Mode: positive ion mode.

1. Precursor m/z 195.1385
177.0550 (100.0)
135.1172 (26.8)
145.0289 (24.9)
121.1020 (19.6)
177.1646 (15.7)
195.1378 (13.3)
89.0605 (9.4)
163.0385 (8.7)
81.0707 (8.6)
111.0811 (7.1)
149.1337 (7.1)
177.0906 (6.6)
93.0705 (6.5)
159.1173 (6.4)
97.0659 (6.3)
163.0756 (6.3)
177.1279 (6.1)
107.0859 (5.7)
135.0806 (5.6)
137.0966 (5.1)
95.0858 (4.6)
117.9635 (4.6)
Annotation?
Likely formula C12H18O2 ([M+H]+, ion C12H19O2+). Much of the strong signal is not assigned to this ion. It comes off at 989 s.

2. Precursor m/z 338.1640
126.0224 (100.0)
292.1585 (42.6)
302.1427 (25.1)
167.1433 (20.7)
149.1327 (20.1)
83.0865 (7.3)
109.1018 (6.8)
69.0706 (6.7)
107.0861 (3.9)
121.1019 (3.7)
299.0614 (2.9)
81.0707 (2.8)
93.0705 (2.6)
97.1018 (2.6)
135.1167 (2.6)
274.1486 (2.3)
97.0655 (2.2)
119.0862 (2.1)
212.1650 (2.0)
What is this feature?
Likely formula C14H27NO6S ([M+H]+, ion C14H28NO6S+). It comes off at 991 s.
Annotated peaks: m/z 69.0706 C5H9+ | m/z 83.0865 C6H11+ | m/z 109.1018 C8H13+ | m/z 126.0224 C2H8NO3S+ | m/z 149.1327 C11H17+ | m/z 167.1433 C11H19O+ | m/z 292.1585 C13H26NO4S+ | m/z 302.1427 C14H24NO4S+

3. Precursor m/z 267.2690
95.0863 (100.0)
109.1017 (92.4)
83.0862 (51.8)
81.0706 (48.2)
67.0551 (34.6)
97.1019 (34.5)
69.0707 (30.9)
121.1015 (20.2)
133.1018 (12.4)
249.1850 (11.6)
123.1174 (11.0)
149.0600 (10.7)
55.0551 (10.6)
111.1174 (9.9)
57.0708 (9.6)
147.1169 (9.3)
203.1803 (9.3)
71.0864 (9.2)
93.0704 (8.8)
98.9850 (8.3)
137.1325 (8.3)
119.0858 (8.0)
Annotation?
A weak lead: FOH 18:2, C18H34O, [M+H]+. It comes off at 992 s.
Annotated peaks: m/z 55.0551 C4H7+ | m/z 57.0708 C4H9+ | m/z 67.0551 C5H7+ | m/z 69.0707 C5H9+ | m/z 71.0864 C5H11+ | m/z 81.0706 C6H9+ | m/z 83.0862 C6H11+ | m/z 93.0704 C7H9+ | m/z 95.0863 C7H11+ | m/z 97.1019 C7H13+ | m/z 109.1017 C8H13+ | m/z 111.1174 C8H15+ | m/z 121.1015 C9H13+ | m/z 123.1174 C9H15+ | m/z 137.1325 C10H17+

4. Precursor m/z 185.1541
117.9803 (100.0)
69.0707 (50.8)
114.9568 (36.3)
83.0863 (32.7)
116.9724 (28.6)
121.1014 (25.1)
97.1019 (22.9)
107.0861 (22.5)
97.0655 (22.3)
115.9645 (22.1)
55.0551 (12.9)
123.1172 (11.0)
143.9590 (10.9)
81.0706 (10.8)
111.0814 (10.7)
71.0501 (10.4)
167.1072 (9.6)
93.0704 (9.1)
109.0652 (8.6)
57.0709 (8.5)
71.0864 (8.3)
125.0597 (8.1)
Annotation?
Likely formula C11H20O2 ([M+H]+, ion C11H21O2+). It comes off at 993 s.
Annotated peaks: m/z 55.0551 C4H7+ | m/z 57.0709 C4H9+ | m/z 69.0707 C5H9+ | m/z 71.0501 C4H7O+ | m/z 71.0864 C5H11+ | m/z 81.0706 C6H9+ | m/z 83.0863 C6H11+ | m/z 93.0704 C7H9+ | m/z 97.0655 C6H9O+ | m/z 97.1019 C7H13+ | m/z 107.0861 C8H11+ | m/z 111.0814 C7H11O+ | m/z 121.1014 C9H13+ | m/z 123.1172 C9H15+

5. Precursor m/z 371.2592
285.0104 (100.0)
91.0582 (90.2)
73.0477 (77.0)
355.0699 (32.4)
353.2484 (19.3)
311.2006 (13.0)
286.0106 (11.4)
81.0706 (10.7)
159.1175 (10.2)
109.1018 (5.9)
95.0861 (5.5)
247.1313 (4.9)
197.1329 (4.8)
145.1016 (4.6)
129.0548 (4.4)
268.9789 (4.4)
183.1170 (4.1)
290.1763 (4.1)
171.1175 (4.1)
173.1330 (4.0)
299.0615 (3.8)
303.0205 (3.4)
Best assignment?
Reads as siloxane background ion. It comes off at 994 s.

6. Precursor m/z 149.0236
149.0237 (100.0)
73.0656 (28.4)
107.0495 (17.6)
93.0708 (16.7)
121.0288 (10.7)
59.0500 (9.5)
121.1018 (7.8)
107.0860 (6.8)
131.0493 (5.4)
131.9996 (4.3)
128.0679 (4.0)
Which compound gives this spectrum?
Ion formula probably C8H5O3+. The call may need more than this one scan. It comes off at 994 s.

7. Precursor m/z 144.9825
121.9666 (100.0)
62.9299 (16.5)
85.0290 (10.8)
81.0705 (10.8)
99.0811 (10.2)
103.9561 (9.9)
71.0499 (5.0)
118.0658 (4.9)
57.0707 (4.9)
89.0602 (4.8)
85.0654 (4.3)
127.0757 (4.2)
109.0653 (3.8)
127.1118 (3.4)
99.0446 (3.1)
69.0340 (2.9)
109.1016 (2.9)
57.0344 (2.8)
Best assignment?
No confident formula. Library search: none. It comes off at 994 s.

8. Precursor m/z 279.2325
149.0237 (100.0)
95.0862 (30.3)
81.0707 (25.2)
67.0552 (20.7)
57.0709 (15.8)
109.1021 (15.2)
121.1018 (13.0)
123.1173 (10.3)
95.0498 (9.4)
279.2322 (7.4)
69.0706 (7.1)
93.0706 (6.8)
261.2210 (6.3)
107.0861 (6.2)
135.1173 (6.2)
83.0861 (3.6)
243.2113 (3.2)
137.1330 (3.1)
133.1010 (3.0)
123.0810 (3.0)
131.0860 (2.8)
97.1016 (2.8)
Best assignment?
The ion is C18H31O2+. It comes off at 995 s.
Annotated peaks: m/z 57.0709 C4H9+ | m/z 67.0552 C5H7+ | m/z 69.0706 C5H9+ | m/z 81.0707 C6H9+ | m/z 93.0706 C7H9+ | m/z 95.0498 C6H7O+ | m/z 95.0862 C7H11+ | m/z 107.0861 C8H11+ | m/z 109.1021 C8H13+ | m/z 121.1018 C9H13+ | m/z 123.1173 C9H15+ | m/z 135.1173 C10H15+ | m/z 261.2210 C18H29O+ | m/z 279.2322 C18H31O2+ (precursor)

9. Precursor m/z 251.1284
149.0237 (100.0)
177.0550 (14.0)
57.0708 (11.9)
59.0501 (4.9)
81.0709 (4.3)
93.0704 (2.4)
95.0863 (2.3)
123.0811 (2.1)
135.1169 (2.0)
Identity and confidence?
Likely formula C14H18O4 ([M+H]+, ion C14H19O4+). Class: Benzene and substituted derivatives. It comes off at 995 s.
Chance of each structure for C14H18O4 [M+H]+: 2-O-butyl 1-O-ethyl benzene-1,2-dicarboxylate, CCCCOC(=O)c1ccccc1C(=O)OCC: 0.07 | 1-O-ethyl 2-O-(2-methylpropyl) benzene-1,2-dicarboxylate, CCOC(=O)c1ccccc1C(=O)OCC(C)C: 0.04 | something else: 0.89
Annotated peaks: m/z 57.0708 C4H9+ | m/z 59.0501 C3H7O+ | m/z 81.0709 C6H9+ | m/z 149.0237 C8H5O3+ | m/z 177.0550 C10H9O3+

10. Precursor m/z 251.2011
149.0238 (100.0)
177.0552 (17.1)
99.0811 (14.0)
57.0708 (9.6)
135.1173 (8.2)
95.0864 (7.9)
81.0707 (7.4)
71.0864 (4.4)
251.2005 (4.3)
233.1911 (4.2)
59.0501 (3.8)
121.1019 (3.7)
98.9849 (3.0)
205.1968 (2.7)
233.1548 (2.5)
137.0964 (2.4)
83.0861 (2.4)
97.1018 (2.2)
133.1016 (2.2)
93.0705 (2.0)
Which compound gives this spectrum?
Ion formula probably C16H27O2+. Much of the strong signal is not assigned to this ion. It comes off at 998 s.

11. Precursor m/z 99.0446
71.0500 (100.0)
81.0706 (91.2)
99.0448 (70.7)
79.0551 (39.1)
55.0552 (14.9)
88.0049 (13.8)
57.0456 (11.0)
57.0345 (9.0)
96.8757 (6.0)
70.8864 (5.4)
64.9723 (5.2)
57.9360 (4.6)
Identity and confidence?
Likely formula C5H6O2 ([M+H]+, ion C5H7O2+). It comes off at 999 s.

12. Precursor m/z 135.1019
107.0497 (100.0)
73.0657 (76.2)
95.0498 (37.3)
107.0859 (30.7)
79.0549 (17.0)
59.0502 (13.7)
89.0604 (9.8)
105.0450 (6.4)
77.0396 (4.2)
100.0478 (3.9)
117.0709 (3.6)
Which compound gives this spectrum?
The ion is C6H15O3+. It comes off at 999 s.

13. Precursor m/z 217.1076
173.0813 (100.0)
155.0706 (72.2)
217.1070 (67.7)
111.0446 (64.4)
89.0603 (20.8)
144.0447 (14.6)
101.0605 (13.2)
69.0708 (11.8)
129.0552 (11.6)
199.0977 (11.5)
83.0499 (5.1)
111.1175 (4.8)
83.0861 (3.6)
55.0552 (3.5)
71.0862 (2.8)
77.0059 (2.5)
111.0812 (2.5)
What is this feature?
[M+H]+ of C10H16O5; best candidate, uncertain: Lactone G (AA-DEG), O=C1CCCCC(=O)OCCOCCO1. It comes off at 1002 s.
Chance of each structure: Lactone G (AA-DEG), O=C1CCCCC(=O)OCCOCCO1 as [M+H]+: 0.66 | bis(2-hydroxyethyl) hexanedioate, O=C(CCCCC(=O)OCCO)OCCO as [M+H-H2O]+: 0.07 | 6-[2-(2-hydroxyethoxy)ethoxy]-6-oxohexanoic acid, O=C(O)CCCCC(=O)OCCOCCO as [M+H-H2O]+: 0.06 | something else: 0.21
Annotated peaks: m/z 69.0708 C5H9+ | m/z 83.0499 C5H7O+ | m/z 89.0603 C4H9O2+ | m/z 101.0605 C5H9O2+ | m/z 111.0446 C6H7O2+ | m/z 111.1175 C8H15+ | m/z 129.0552 C6H9O3+ | m/z 155.0706 C8H11O3+ | m/z 173.0813 C8H13O4+ | m/z 199.0977 C10H15O4+ | m/z 217.1070 C10H17O5+ (precursor)

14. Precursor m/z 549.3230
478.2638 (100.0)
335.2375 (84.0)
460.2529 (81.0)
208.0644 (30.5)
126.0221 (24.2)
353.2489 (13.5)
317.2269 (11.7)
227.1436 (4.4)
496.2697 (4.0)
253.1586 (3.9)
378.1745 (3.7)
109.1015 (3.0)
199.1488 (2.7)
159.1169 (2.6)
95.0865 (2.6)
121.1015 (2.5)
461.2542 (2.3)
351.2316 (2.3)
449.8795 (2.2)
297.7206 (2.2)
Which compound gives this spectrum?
Ion formula probably C26H49N2O8S+. Another ion of the same compound would help confirm this. It comes off at 1003 s.
Annotated peaks: m/z 126.0221 C2H8NO3S+ | m/z 208.0644 C7H14NO4S+ | m/z 227.1436 C16H19O+ | m/z 317.2269 C16H33N2O2S+ | m/z 460.2529 C26H38NO4S+ | m/z 478.2638 C26H40NO5S+

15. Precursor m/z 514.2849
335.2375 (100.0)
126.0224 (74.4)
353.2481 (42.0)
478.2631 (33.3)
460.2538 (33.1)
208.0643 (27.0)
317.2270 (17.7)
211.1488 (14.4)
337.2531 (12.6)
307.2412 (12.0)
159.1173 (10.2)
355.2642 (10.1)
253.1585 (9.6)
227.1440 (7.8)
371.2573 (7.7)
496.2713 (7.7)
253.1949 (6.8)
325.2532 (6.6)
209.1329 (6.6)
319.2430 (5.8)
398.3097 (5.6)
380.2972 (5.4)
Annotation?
[M+H]+ of C26H43NO7S; best candidate, uncertain: 7-oxo-taurodeoxycholate, CC(CCC(=O)NCCS(=O)(=O)O)C1CCC2C3C(=O)CC4CC(O)CCC4(C)C3CC(O)C12C. It comes off at 1003 s.
Chance of each structure for C26H43NO7S [M+H]+: 7-oxo-taurodeoxycholate, CC(CCC(=O)NCCS(=O)(=O)O)C1CCC2C3C(=O)CC4CC(O)CCC4(C)C3CC(O)C12C: 0.52 | something else: 0.48
Annotated peaks: m/z 126.0224 C2H8NO3S+ | m/z 159.1173 C12H15+ | m/z 208.0643 C7H14NO4S+ | m/z 209.1329 C16H17+ | m/z 211.1488 C16H19+ | m/z 227.1440 C16H19O+ | m/z 253.1585 C18H21O+ | m/z 253.1949 C19H25+ | m/z 317.2270 C24H29+ | m/z 319.2430 C24H31+ | m/z 325.2532 C23H33O+ | m/z 335.2375 C24H31O+ | m/z 337.2531 C24H33O+ | m/z 353.2481 C24H33O2+ | m/z 355.2642 C24H35O2+ | m/z 398.3097 C23H44NO2S+ | m/z 460.2538 C26H38NO4S+ | m/z 478.2631 C26H40NO5S+

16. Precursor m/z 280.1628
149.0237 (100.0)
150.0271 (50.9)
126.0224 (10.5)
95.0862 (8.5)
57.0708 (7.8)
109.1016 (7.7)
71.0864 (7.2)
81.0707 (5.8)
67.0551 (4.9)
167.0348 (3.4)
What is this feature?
Tentatively Butyl isobutyl phthalate, CCCCOC(=O)c1ccccc1C(=O)OCC(C)C or a related isomer (C16H22O4, [M+H]+). What was isolated is the M+1 isotope of that ion. It comes off at 1004 s.

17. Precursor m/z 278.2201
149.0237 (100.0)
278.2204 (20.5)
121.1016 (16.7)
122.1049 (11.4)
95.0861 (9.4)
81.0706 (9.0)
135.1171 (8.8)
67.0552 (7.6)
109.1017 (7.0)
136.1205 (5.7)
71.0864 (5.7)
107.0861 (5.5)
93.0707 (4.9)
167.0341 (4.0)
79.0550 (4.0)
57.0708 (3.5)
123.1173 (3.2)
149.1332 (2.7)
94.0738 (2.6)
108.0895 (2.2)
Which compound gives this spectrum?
Ion formula probably C18H29O2+. What was isolated is the M+1 isotope of that ion. It comes off at 1006 s.

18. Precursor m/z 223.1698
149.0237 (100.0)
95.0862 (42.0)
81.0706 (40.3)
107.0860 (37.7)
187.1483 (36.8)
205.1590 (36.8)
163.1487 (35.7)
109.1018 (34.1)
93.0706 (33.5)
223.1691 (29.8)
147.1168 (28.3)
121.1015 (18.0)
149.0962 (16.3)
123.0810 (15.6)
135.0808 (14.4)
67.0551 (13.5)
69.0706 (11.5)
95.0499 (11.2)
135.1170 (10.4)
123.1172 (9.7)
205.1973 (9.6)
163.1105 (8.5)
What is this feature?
The ion is C14H23O2+. It comes off at 1007 s.
Annotated peaks: m/z 67.0551 C5H7+ | m/z 69.0706 C5H9+ | m/z 81.0706 C6H9+ | m/z 93.0706 C7H9+ | m/z 95.0499 C6H7O+ | m/z 95.0862 C7H11+ | m/z 107.0860 C8H11+ | m/z 109.1018 C8H13+ | m/z 121.1015 C9H13+ | m/z 123.0810 C8H11O+ | m/z 123.1172 C9H15+ | m/z 135.0808 C9H11O+ | m/z 135.1170 C10H15+ | m/z 147.1168 C11H15+ | m/z 149.0962 C10H13O+ | m/z 163.1487 C12H19+ | m/z 187.1483 C14H19+ | m/z 205.1590 C14H21O+ | m/z 223.1691 C14H23O2+ (precursor)

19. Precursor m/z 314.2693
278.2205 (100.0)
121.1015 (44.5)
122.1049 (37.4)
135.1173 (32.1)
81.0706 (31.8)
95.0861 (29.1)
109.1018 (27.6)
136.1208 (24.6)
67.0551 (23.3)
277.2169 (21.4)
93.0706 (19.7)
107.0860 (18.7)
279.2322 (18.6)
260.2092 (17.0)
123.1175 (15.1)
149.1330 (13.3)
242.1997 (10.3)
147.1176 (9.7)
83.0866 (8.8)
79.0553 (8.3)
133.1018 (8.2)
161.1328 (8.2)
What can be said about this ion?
Likely formula C18H32O3 ([M+NH4]+, ion C18H36NO3+). It comes off at 1008 s.
Annotated peaks: m/z 67.0551 C5H7+ | m/z 79.0553 C6H7+ | m/z 81.0706 C6H9+ | m/z 83.0866 C6H11+ | m/z 93.0706 C7H9+ | m/z 95.0861 C7H11+ | m/z 107.0860 C8H11+ | m/z 109.1018 C8H13+ | m/z 121.1015 C9H13+ | m/z 123.1175 C9H15+ | m/z 133.1018 C10H13+ | m/z 135.1173 C10H15+ | m/z 147.1176 C11H15+ | m/z 149.1330 C11H17+ | m/z 161.1328 C12H17+ | m/z 279.2322 C18H31O2+

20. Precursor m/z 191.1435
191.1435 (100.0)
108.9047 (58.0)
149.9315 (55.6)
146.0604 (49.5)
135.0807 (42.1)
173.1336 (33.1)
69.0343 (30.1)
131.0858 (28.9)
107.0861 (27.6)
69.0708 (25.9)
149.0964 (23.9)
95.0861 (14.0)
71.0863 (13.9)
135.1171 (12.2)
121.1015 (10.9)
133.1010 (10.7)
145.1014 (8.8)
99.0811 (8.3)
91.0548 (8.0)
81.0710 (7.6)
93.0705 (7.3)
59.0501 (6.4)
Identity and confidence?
Likely formula C13H18O ([M+H]+, ion C13H19O+). It comes off at 1010 s.
Chance of each structure for C13H18O [M+H]+: 4-(2,6,6-trimethylcyclohex-2-en-1-ylidene)but-3-en-2-one, CC(=O)C=C=C1C(C)=CCCC1(C)C: 0.18 | Damascenone, CC=CC(=O)C1=C(C)C=CCC1(C)C: 0.14 | something else: 0.68
Annotated peaks: m/z 59.0501 C3H7O+ | m/z 69.0343 C4H5O+ | m/z 69.0708 C5H9+ | m/z 71.0863 C5H11+ | m/z 81.0710 C6H9+ | m/z 91.0548 C7H7+ | m/z 93.0705 C7H9+ | m/z 95.0861 C7H11+ | m/z 99.0811 C6H11O+ | m/z 107.0861 C8H11+ | m/z 121.1015 C9H13+ | m/z 131.0858 C10H11+ | m/z 133.1010 C10H13+ | m/z 135.0807 C9H11O+ | m/z 135.1171 C10H15+ | m/z 145.1014 C11H13+ | m/z 149.0964 C10H13O+ | m/z 173.1336 C13H17+ | m/z 191.1435 C13H19O+ (precursor)

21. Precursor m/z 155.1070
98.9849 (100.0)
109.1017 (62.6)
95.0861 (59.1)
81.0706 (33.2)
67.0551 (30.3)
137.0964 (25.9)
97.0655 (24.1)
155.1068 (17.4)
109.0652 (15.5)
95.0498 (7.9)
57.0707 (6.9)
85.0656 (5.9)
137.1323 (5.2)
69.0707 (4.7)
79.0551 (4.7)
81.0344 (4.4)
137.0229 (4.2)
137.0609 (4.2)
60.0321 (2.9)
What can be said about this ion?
Likely formula C9H14O2 ([M+H]+, ion C9H15O2+). It comes off at 1012 s.
Annotated peaks: m/z 57.0707 C4H9+ | m/z 67.0551 C5H7+ | m/z 69.0707 C5H9+ | m/z 79.0551 C6H7+ | m/z 81.0344 C5H5O+ | m/z 81.0706 C6H9+ | m/z 85.0656 C5H9O+ | m/z 95.0498 C6H7O+ | m/z 95.0861 C7H11+ | m/z 97.0655 C6H9O+ | m/z 109.0652 C7H9O+ | m/z 109.1017 C8H13+ | m/z 137.0964 C9H13O+ | m/z 155.1068 C9H15O2+ (precursor)

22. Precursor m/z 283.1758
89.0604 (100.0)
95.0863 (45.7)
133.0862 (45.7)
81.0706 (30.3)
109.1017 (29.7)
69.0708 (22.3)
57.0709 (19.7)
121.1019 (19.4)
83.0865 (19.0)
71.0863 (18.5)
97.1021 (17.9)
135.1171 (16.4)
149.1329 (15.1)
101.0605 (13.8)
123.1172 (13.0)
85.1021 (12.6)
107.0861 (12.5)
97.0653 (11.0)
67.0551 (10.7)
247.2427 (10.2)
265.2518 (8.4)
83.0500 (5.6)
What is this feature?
[M+H]+ of C12H26O7, probably Hexaethylene glycol, OCCOCCOCCOCCOCCOCCO. It comes off at 1014 s.
Chance of each structure for C12H26O7 [M+H]+: Hexaethylene glycol, OCCOCCOCCOCCOCCOCCO: 0.87 | something else: 0.13
Annotated peaks: m/z 57.0709 C4H9+ | m/z 67.0551 C5H7+ | m/z 69.0708 C5H9+ | m/z 71.0863 C5H11+ | m/z 81.0706 C6H9+ | m/z 83.0500 C5H7O+ | m/z 83.0865 C6H11+ | m/z 85.1021 C6H13+ | m/z 89.0604 C4H9O2+ (*CCOCCO) | m/z 95.0863 C7H11+ | m/z 97.0653 C6H9O+ | m/z 97.1021 C7H13+ | m/z 101.0605 C5H9O2+ | m/z 107.0861 C8H11+ | m/z 109.1017 C8H13+ | m/z 121.1019 C9H13+ | m/z 123.1172 C9H15+ | m/z 133.0862 C6H13O3+ (*CCOCCOCCO) | m/z 135.1171 C10H15+ | m/z 149.1329 C11H17+

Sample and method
Source: Mus musculus
Instrument: Q-Exactive
Study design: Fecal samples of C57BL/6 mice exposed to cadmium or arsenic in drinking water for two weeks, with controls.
Run details: medium: drinking water; strain: C57BL/6; material: feces; time: 2 weeks exposure; method: nanoLC Q-Exactive positive DDA
Study: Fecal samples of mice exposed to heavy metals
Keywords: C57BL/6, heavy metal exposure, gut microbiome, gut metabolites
